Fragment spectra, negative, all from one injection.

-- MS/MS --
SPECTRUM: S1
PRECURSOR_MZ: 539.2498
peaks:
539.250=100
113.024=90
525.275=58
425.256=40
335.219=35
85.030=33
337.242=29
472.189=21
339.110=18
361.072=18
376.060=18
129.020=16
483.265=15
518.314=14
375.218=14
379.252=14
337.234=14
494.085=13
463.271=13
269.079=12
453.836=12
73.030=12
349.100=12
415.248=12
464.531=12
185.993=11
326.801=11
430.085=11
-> Fragment formulas: 425.256 C23H37O7-, 113.024 C5H5O3-. Best ion formula, uncertain: C27H39O11-. tR 5.6 min. Energy setting: 15.

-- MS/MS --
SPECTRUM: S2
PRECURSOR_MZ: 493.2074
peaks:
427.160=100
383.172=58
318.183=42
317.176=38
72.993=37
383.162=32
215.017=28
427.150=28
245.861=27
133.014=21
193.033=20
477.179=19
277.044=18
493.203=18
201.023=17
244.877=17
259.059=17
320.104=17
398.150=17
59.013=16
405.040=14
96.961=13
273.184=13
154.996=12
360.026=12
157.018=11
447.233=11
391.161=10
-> Precursor loses C6H8O6 to 317.176. Best ion formula, uncertain: C25H33O10-. A better scan would help confirm this. Estimated probability 0.82. tR 4.8 min. Energy setting: 15.

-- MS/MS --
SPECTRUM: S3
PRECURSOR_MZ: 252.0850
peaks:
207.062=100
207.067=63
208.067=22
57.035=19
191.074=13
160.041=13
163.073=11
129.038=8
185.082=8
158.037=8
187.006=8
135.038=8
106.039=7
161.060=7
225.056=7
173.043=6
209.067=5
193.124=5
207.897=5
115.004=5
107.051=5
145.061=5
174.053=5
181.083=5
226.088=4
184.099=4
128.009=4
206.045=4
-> Best ion formula, uncertain: C10H15NNaO5-. Another ion of the same compound would help confirm this. Much of the strong signal is not assigned to this ion. tR 3.2 min. Energy setting: 15.

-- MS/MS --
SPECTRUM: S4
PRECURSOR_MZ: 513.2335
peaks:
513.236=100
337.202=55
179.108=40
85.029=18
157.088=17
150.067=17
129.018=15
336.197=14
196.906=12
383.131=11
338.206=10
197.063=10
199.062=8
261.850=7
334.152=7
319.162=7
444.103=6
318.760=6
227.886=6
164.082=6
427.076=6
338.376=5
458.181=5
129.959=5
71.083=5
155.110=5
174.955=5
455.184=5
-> Precursor loses C6H8O6 to 337.202. No formula scored well. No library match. tR 5.2 min. Energy setting: 15.

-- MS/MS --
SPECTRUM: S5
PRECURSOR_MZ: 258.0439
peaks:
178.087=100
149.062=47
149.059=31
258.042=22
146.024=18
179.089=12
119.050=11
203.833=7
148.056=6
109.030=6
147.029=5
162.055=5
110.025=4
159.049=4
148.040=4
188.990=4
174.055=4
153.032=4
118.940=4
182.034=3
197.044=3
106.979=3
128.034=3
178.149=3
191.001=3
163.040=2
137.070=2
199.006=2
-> Precursor loses SO3 to 178.087. Peaks explained: 178.087 C10H12NO2-, 119.050 C8H7O-, 109.030 C6H5O2-. Likely formula C10H13NO5S ([M-H]-, ion C10H12NO5S-). Estimated probability 0.71. tR 1.4 min. Energy setting: 15.

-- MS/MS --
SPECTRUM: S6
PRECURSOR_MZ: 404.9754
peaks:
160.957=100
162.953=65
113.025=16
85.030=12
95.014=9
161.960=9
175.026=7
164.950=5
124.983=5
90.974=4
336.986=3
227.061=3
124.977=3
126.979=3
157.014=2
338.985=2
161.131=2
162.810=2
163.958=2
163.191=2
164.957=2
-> No formula scored well. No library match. tR 4.3 min. Energy setting: 15.

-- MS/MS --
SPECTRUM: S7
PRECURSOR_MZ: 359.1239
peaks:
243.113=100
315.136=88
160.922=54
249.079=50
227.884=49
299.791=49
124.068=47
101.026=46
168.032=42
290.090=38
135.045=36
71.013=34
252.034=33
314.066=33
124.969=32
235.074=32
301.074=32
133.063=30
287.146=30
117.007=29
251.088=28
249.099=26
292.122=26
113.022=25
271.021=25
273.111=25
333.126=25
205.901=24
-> Precursor loses CO2 to 315.136, C2H7N to 314.066. No formula scored well. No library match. tR 4.1 min. Energy setting: 15.

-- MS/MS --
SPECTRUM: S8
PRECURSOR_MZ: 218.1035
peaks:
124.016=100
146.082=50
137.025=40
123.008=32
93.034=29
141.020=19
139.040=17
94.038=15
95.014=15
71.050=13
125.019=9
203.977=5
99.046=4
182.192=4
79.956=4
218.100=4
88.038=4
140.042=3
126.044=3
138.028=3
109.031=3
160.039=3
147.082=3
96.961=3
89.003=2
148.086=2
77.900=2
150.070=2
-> Assigned ions: 146.082 C6H12NO3-, 141.020 C6H5O4-, 137.025 C7H5O3-, 93.034 C6H5O-. [M-H]- of C9H17NO5, probably pantothenic acid, CC(C)(CO)C(O)C(=O)NCCC(=O)O. Estimated probability 0.71. tR 1.9 min. Energy setting: 15.
Possible structures for C9H17NO5 [M-H]- (probability): pantothenic acid, CC(C)(CO)C(O)C(=O)NCCC(=O)O (71%); not listed (29%)

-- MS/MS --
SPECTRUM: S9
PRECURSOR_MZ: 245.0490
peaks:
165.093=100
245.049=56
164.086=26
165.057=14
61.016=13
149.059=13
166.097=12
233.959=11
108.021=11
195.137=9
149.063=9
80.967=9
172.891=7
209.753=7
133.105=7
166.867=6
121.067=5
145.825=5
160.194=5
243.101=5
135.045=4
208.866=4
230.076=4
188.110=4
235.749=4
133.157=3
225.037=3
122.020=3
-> Precursor loses SO3 to 165.093. Fragments: 165.093 C10H13O2-, 165.057 C9H9O3-, 121.067 C8H9O-. Likely formula C10H14O5S ([M-H]-, ion C10H13O5S-). Estimated probability 0.75. tR 5.3 min. Energy setting: 15.

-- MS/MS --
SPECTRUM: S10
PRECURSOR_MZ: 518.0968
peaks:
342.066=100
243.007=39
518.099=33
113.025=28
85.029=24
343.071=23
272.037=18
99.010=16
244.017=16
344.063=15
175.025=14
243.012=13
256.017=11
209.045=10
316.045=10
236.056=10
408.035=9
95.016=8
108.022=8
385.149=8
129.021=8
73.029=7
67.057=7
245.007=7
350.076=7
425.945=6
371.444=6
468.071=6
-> Precursor loses C6H8O6 to 342.066. Candidate ion formulas, none certain: C20H24NO13S-, score 0.78. If right, neutral C20H25NO13S, [M-H]-. Under C20H24NO13S-: peaks explained: 243.012 C13H7O3S-, 209.045 C10H9O5-, 175.025 C6H7O6-, 113.025 C5H5O3-, 99.010 C4H3O3-, 85.029 C4H5O2-. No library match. tR 3.4 min. Energy setting: 15.

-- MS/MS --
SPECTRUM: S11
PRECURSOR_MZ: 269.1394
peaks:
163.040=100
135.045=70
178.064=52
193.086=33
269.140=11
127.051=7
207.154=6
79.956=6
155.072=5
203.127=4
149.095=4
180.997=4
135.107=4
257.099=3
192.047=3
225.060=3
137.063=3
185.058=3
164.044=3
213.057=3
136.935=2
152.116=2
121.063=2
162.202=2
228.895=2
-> Candidate ion formulas, none certain: C14H21O5-, score 0.48. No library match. tR 4.8 min. Energy setting: 15.

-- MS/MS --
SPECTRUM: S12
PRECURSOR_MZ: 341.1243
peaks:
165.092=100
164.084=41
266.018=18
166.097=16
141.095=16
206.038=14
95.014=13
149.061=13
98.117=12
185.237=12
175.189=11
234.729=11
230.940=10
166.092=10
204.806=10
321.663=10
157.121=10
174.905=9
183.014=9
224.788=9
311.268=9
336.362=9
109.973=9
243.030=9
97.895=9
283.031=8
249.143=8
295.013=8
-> Precursor loses C6H8O6 to 165.092. Main product ions: 183.014 C4H7O8-, 165.092 C10H13O2-, 149.061 C9H9O2-, 95.014 C5H3O2-. Best ion formula, uncertain: C16H21O8-. Estimated probability 0.60. tR 4.4 min. Energy setting: 15.

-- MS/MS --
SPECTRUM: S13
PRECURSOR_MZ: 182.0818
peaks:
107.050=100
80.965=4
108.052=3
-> Precursor loses C2H5NO2 to 107.050. Likely formula C9H13NO3 ([M-H]-, ion C9H12NO3-). A better scan would help confirm this. Estimated probability 0.79. tR 3.0 min. Energy setting: 15.

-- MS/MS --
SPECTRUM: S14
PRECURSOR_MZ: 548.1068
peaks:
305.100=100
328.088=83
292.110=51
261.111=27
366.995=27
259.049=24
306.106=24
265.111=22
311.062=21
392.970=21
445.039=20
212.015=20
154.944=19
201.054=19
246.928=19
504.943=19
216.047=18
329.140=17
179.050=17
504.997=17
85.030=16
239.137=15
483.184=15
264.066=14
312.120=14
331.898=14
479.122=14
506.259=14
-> No formula scored well. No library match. tR 3.8 min. Energy setting: 15.

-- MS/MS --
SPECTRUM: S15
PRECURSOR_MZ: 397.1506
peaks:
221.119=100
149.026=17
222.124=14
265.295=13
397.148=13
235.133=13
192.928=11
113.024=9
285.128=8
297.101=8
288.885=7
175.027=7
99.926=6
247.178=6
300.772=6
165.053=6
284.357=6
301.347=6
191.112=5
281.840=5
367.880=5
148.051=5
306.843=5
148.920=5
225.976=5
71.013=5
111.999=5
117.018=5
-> Precursor loses C6H8O6 to 221.119. Peaks explained: 297.101 C14H17O7-, 235.133 C14H19O3-, 221.119 C13H17O3-, 117.018 C4H5O4-, 113.024 C5H5O3-, 71.013 C3H3O2-. Best ion formula, uncertain: C19H25O9-. Estimated probability 0.58. tR 5.3 min. Energy setting: 15.

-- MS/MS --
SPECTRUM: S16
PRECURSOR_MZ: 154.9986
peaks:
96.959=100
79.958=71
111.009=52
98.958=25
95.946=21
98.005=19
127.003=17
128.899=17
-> Precursor loses CO to 127.003, CO2 to 111.009. No formula scored well. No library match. tR 0.8 min. Energy setting: 15.

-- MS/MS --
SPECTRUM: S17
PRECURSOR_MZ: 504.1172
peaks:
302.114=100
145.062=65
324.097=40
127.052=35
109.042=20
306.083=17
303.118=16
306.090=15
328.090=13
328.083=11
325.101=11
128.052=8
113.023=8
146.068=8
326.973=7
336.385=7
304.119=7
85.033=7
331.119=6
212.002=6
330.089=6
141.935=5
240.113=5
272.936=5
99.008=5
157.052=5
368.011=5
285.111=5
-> Precursor loses C6H8O6 to 328.083. Candidate ion formulas, none certain: C23H23ClN3O8-, score 0.08. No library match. tR 2.5 min. Energy setting: 15.

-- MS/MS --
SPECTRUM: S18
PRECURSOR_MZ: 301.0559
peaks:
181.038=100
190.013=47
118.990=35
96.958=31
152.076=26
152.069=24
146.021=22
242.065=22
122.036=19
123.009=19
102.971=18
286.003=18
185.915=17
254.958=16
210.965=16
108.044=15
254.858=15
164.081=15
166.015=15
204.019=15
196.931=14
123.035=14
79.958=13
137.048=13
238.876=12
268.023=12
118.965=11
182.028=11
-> Candidate ion formulas, none certain: C10H13ClF3N2O3-, score 0.30. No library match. tR 1.4 min. Energy setting: 15.

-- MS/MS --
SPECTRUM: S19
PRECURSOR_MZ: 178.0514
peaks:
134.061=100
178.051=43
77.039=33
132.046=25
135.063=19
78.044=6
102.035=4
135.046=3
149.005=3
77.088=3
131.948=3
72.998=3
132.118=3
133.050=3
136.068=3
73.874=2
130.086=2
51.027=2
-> Precursor loses CO2 to 134.061, CH2O2 to 132.046. The ion is C9H8NO3-. A better scan would help confirm this. Estimated probability 0.95. tR 2.4 min. Energy setting: 15.

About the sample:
Acquired on: Waters SYNAPT G2-S
